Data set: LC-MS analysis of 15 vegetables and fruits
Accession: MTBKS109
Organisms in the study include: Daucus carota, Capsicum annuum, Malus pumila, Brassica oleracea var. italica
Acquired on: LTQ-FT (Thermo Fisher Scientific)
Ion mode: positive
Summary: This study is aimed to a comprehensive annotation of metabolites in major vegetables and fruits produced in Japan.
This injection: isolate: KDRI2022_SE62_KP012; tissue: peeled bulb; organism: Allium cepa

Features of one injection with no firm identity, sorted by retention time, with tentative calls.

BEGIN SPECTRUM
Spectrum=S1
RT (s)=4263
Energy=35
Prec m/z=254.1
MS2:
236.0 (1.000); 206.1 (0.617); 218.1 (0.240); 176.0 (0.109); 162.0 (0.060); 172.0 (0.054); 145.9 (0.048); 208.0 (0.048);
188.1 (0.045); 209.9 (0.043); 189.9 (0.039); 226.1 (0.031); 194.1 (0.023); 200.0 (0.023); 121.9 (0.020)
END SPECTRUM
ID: Best ion formula, uncertain: C12H16NO5+. This spectrum alone may not be enough to confirm it.

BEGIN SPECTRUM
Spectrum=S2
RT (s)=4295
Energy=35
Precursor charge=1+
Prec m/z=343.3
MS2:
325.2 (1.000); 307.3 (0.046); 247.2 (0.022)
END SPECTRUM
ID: Best ion formula, uncertain: C20H39O2S+. This spectrum alone may not be enough to confirm it.

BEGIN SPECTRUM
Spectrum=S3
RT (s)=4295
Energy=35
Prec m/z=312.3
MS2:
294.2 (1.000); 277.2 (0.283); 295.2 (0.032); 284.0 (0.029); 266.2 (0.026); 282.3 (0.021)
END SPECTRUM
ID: Best ion formula, uncertain: C19H38NO2+. This spectrum alone may not be enough to confirm it.
